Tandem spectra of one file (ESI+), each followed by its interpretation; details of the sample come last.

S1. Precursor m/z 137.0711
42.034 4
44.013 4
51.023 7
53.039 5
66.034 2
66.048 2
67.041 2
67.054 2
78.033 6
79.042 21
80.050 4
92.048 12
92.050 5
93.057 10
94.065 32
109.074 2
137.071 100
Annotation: Tentatively 1-Methylnicotinamide, C[n+]1cccc(C(N)=O)c1 or a related isomer (C7H9N2O, [M]+).
Ranked candidates for C7H9N2O [M]+: 0.42 1-Methylnicotinamide, C[n+]1cccc(C(N)=O)c1; 0.58 other
Peaks: 137.071 C7H9N2O+ precursor; 94.065 C6H8N+ (HNCO lost); 93.057 C6H7N+•; 92.050 C6H6N+ (CH3NO lost); 80.050 C5H6N+ (C2H3NO lost); 79.042 C5H5N+•; 78.033 C5H4N+ (C2H5NO lost); 67.054 C5H7+ (C2H2N2O lost); 66.034 C4H4N+ (C3H5NO lost); 53.039 C4H5+ (C3H4N2O lost); 51.023 C4H3+ (C3H6N2O lost); 44.013 CH2NO+ (C6H7N lost); 42.034 C2H4N+ (C5H5NO lost)

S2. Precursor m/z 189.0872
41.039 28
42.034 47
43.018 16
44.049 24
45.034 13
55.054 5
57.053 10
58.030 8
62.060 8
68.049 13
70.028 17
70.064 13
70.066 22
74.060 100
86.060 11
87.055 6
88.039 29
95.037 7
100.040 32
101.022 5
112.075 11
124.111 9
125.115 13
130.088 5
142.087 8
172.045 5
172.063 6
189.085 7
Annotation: Likely formula C7H12N2O4 ([M+H]+, ion C7H13N2O4+).
Peaks: 112.075 C6H10NO+ (CH3NO3 lost); 101.022 C4H5O3+ (C3H8N2O lost); 100.040 C4H6NO2+ (C3H7NO2 lost); 88.039 C3H6NO2+; 87.055 C3H7N2O+; 86.060 C4H8NO+; 74.060 C3H8NO+; 70.064 C4H8N+; 70.028 C3H4NO+; 68.049 C4H6N+; 62.060 C2H8NO+; 55.054 C4H7+; 45.034 C2H5O+; 44.049 C2H6N+; 43.018 C2H3O+; 42.034 C2H4N+; 41.039 C3H5+

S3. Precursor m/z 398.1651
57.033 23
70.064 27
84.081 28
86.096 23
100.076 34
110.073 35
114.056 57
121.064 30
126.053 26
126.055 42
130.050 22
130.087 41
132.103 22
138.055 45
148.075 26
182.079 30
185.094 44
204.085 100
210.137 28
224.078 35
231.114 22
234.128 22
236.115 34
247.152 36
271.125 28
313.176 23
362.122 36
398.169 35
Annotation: By mass alone: 138.055 C7H8NO2+, 130.050 C5H8NO3+, 126.055 C6H8NO2+, 121.064 C8H9O+, 100.076 C5H10NO+, 86.096 C5H12N+, 84.081 C5H10N+.

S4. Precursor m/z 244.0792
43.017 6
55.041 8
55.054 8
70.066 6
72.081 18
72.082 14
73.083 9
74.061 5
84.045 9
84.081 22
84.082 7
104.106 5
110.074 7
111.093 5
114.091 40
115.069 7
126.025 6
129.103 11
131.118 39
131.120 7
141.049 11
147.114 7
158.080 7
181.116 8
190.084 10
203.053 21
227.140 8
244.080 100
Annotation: Best ion formula, uncertain: C8H15NNaO6+. This spectrum alone may not be enough to confirm it.
Ranked candidates for C8H15NO6 [M+Na]+: 0.17 CN(C=O)C1C(O)OC(CO)C(O)C1O; 0.06 N-acetylglucosamine, CC(=O)NC1C(O)OC(CO)C(O)C1O; 0.03 N-Acetyl-D-Mannosamine, CC(=O)NC(C=O)C(O)C(O)C(O)CO; 0.74 other
Peaks: 244.080 C8H15NNaO6+ precursor; 203.053 C6H12NaO6+ (C2H3N lost); 158.080 C7H12NO3+ (CH3NaO3 lost); 114.091 C6H12NO+; 104.106 C5H14NO+; 84.081 C5H10N+; 84.045 C4H6NO+; 74.061 C3H8NO+; 72.081 C4H10N+; 70.066 C4H8N+; 55.054 C4H7+; 43.017 C2H3O+

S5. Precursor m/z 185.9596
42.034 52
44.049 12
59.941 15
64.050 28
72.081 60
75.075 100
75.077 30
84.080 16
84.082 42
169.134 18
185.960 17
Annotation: Unknown.

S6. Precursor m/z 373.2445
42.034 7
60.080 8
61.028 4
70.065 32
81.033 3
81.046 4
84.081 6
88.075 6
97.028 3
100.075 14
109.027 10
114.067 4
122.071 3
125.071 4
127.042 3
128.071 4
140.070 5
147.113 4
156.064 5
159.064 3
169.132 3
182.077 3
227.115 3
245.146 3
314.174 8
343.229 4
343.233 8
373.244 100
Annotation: Best ion formula, uncertain: C17H33N4O5+. This spectrum alone may not be enough to confirm it.
Peaks: 373.244 C17H33N4O5+ precursor; 343.233 C16H31N4O4+ (CH2O lost); 227.115 C11H17NO4+•; 182.077 C4H12N3O5+; 156.064 C5H8N4O2+•; 147.113 C6H15N2O2+; 140.070 C7H10NO2+; 128.071 C6H10NO2+; 125.071 C6H9N2O+; 122.071 C6H8N3+; 114.067 C4H8N3O+; 109.027 C4H3N3O+•; 100.075 C5H10NO+; 97.028 C5H5O2+; 88.075 C4H10NO+; 84.081 C5H10N+; 81.046 C4H5N2+; 81.033 C5H5O+; 70.065 C4H8N+; 61.028 C2H5O2+; 60.080 C3H10N+; 42.034 C2H4N+

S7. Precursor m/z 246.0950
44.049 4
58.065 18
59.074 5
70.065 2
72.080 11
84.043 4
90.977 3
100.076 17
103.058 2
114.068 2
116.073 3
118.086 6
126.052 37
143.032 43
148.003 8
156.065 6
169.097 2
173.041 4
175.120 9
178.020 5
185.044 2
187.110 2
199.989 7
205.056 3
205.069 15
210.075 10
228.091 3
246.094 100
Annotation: By mass alone: 156.065 C7H10NO3+, 100.076 C5H10NO+, 70.065 C4H8N+.

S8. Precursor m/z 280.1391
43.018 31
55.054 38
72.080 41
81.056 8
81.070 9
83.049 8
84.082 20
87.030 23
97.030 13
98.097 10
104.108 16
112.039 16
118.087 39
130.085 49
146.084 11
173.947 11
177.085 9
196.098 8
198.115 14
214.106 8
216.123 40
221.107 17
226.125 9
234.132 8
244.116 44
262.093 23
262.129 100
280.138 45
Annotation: Best ion formula, uncertain: C11H22NO7+.
Ranked candidates for C11H21NO7 [M+H]+: 0.19 CC(C)C(NCC(=O)C(O)C(O)C(O)CO)C(=O)O; 0.11 N-(1-Deoxy-1-fructosyl)valine, CC(C)C(NCC1(O)OC(CO)C(O)C1O)C(=O)O; 0.10 N-(1-deoxy-fructopyranos-1-yl)-valine betaine, CC(C)C(NCC1(O)OCC(O)C(O)C1O)C(=O)O; 0.04 Fructosyl valine, CC(C)C(NC1(CO)OC(CO)C(O)C1O)C(=O)O; 0.56 other
Peaks: 280.138 C11H22NO7+ precursor; 262.129 C11H20NO6+ (H2O lost); 216.123 C10H18NO4+ (CH2O2 + H2O lost); 130.085 C6H12NO2+; 118.087 C5H12NO2+; 112.039 C5H6NO2+; 104.108 C5H14NO+; 98.097 C6H12N+; 84.082 C5H10N+; 83.049 C5H7O+; 81.070 C6H9+; 55.054 C4H7+; 43.018 C2H3O+

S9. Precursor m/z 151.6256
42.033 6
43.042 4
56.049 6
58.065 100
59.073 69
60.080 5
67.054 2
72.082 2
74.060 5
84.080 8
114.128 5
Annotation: Not annotated.

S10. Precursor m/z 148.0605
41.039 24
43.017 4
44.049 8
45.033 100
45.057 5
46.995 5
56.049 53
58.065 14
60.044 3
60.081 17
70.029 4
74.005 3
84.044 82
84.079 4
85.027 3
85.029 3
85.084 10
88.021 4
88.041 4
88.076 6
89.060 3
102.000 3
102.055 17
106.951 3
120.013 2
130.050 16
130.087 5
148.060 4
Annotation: Likely glutamic acid, NC(CCC(=O)O)C(=O)O (C5H9NO4, [M+H]+).
Ranked candidates for C5H9NO4 [M+H]+: 0.79 glutamic acid, NC(CCC(=O)O)C(=O)O; 0.21 other
Peaks: 148.060 C5H10NO4+ precursor; 130.050 C5H8NO3+ (H2O lost); 102.055 C4H8NO2+ (CH2O2 lost); 84.044 C4H6NO+ (CH2O2 + H2O lost); 60.081 C3H10N+ (C2O4 lost); 58.065 C3H8N+ (C2H2O4 lost); 56.049 C3H6N+ (C2H4O4 lost); 45.033 C2H5O+; 44.049 C2H6N+; 43.017 C2H3O+; 41.039 C3H5+

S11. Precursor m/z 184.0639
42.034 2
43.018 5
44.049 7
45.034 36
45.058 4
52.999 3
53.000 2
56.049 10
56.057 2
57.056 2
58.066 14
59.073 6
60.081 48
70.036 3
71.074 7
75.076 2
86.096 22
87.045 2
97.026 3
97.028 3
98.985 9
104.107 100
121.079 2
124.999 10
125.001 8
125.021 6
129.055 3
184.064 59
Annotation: Losses from the precursor: SO3 to 104.107. Candidate ion formulas, none certain: C5H14NO4S+ (57% of fragment height). Top candidate: [M+H]+ of C5H13NO4S. Under C5H14NO4S+: main product ions: 104.107 C5H14NO+, 86.096 C5H12N+, 60.081 C3H10N+, 58.066 C3H8N+, 56.049 C3H6N+, 45.034 C2H5O+, 44.049 C2H6N+, 43.018 C2H3O+.

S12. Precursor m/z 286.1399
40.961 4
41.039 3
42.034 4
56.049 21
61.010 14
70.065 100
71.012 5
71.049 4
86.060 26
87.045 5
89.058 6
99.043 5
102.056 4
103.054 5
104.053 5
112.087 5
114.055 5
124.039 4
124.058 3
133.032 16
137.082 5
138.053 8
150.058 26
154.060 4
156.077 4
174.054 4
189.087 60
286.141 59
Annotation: Likely formula C12H19N3O5 ([M+H]+, ion C12H20N3O5+).
Ranked candidates for C12H19N3O5 [M+H]+: 0.20 Glycyl-prolyl-hydroxyproline, NCC(=O)N1CCCC1C(=O)N1CC(O)CC1C(=O)O; 0.03 Gly-Pro-Hyp, NCC(=O)N1CCCC1C(=O)N1CCC(O)C1C(=O)O; 0.77 other
Peaks: 286.141 C12H20N3O5+ precursor; 189.087 C7H13N2O4+ (C5H7NO lost); 156.077 C6H10N3O2+; 114.055 C5H8NO2+; 112.087 C5H10N3+; 103.054 C8H7+; 99.043 C5H7O2+; 87.045 C4H7O2+; 86.060 C4H8NO+; 71.049 C4H7O+; 71.012 C3H3O2+; 70.065 C4H8N+; 56.049 C3H6N+

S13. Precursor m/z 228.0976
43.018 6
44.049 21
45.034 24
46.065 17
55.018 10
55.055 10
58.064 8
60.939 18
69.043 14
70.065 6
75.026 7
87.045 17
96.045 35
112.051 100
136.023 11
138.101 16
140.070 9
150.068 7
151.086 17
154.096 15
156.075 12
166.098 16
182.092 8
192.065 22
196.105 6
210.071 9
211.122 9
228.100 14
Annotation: Likely formula C9H13N3O4 ([M+H]+, ion C9H14N3O4+).
Ranked candidates for C9H13N3O4 [M+H]+: 0.26 Deoxycytidine, N=c1ccn(C2CC(O)C(CO)O2)c(O)n1; 0.74 other
Peaks: 228.100 C9H14N3O4+ precursor; 182.092 C8H12N3O2+ (CH2O2 lost); 166.098 C8H12N3O+ (CH2O3 lost); 151.086 C8H11N2O+ (CH3NO3 lost); 140.070 C7H10NO2+ (C2H4N2O2 lost); 112.051 C4H6N3O+; 96.045 C5H6NO+; 87.045 C4H7O2+; 70.065 C4H8N+; 58.064 C3H8N+; 55.055 C4H7+; 55.018 C3H3O+; 46.065 C2H8N+; 45.034 C2H5O+; 44.049 C2H6N+; 43.018 C2H3O+

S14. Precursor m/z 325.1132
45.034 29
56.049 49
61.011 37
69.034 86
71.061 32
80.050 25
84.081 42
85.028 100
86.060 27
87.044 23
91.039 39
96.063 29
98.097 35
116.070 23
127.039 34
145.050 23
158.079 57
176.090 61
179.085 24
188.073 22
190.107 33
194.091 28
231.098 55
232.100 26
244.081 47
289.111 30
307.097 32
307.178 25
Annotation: Losses from the precursor: C6H12O6 to 145.050. By mass alone: 127.039 C6H7O3+, 116.070 C5H10NO2+, 98.097 C6H12N+, 91.039 C3H7O3+, 87.044 C4H7O2+, 86.060 C4H8NO+, 85.028 C4H5O2+, 84.081 C5H10N+, 80.050 C5H6N+, 71.061 C3H7N2+, 69.034 C4H5O+, 56.049 C3H6N+, 45.034 C2H5O+.

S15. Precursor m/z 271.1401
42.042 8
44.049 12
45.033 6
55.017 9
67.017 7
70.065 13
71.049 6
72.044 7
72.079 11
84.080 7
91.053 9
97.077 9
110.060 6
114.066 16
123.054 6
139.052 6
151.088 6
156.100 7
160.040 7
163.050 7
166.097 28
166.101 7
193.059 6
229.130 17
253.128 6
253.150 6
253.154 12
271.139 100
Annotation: Best ion formula, uncertain: C11H19N4O4+.
Ranked candidates for C11H18N4O4 [M+H]+: 0.26 Morinidazole (R enantiomer), Cc1ncc([N+](=O)[O-])n1CC(O)CN1CCOCC1; 0.74 other
Peaks: 271.139 C11H19N4O4+ precursor; 229.130 C9H17N4O3+ (C2H2O lost); 166.097 C8H12N3O+; 163.050 C8H7N2O2+; 160.040 C9H6NO2+; 114.066 C4H8N3O+; 110.060 C6H8NO+; 97.077 C5H9N2+; 91.053 C7H7+; 84.080 C5H10N+; 72.044 C3H6NO+; 71.049 C4H7O+; 70.065 C4H8N+; 67.017 C4H3O+; 45.033 C2H5O+; 44.049 C2H6N+

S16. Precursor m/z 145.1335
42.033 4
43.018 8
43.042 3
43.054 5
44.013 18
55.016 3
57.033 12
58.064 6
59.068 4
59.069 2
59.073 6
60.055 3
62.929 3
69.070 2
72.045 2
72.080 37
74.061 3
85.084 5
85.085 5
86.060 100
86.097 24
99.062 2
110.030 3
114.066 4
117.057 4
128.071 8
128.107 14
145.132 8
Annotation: Likely formula C7H16N2O ([M+H]+, ion C7H17N2O+).
Peaks: 145.132 C7H17N2O+ precursor; 128.107 C7H14NO+ (NH3 lost); 86.097 C5H12N+ (C2H5NO lost); 86.060 C4H8NO+ (C3H9N lost); 72.080 C4H10N+ (C3H7NO lost); 58.064 C3H8N+ (C4H9NO lost); 57.033 C3H5O+ (C4H12N2 lost); 44.013 CH2NO+; 43.054 C3H7+; 43.018 C2H3O+

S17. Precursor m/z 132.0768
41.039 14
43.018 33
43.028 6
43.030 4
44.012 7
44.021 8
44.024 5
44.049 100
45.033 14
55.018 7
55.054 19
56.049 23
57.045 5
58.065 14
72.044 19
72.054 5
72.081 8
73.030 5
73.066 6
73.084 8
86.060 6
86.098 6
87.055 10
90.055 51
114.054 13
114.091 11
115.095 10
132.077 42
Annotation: Likely Creatine, CN(CC(=O)O)C(=N)N (C4H9N3O2, [M+H]+).
Ranked candidates for C4H9N3O2 [M+H]+: 0.77 Creatine, CN(CC(=O)O)C(=N)N; 0.23 other
Peaks: 132.077 C4H10N3O2+ precursor; 90.055 C3H8NO2+ (CH2N2 lost); 87.055 C3H7N2O+ (CH3NO lost); 72.044 C3H6NO+ (CH4N2O lost); 58.065 C3H8N+ (CH2N2O2 lost); 57.045 C2H5N2+ (C2H5NO2 lost); 56.049 C3H6N+ (CH4N2O2 lost); 55.018 C3H3O+ (CH7N3O lost); 45.033 C2H5O+ (C2H5N3O lost); 44.049 C2H6N+ (C2H4N2O2 lost); 44.012 CH2NO+ (C3H8N2O lost); 43.018 C2H3O+ (C2H7N3O lost); 41.039 C3H5+ (CH5N3O2 lost)

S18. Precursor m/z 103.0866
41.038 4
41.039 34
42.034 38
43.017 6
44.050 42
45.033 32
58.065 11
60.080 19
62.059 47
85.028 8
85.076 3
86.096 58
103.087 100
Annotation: Best ion formula, uncertain: C4H11N2O+. This spectrum alone may not be enough to confirm it.
Peaks: 103.087 C4H11N2O+ precursor; 85.076 C4H9N2+ (H2O lost); 60.080 C3H10N+ (HNCO lost); 58.065 C3H8N+ (CH3NO lost); 45.033 C2H5O+ (C2H6N2 lost); 44.050 C2H6N+ (C2H5NO lost); 43.017 C2H3O+ (C2H8N2 lost); 42.034 C2H4N+ (C2H7NO lost); 41.039 C3H5+ (CH6N2O lost); 41.038 C3H5+ (CH6N2O lost)

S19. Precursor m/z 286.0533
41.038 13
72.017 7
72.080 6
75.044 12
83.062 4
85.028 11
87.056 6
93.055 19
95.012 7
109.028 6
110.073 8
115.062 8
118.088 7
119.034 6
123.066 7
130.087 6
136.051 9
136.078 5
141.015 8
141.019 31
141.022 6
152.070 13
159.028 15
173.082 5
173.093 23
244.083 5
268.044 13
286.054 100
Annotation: By mass alone: 130.087 C6H12NO2+, 119.034 C4H7O4+, 93.055 C3H9O3+, 75.044 C3H7O2+.
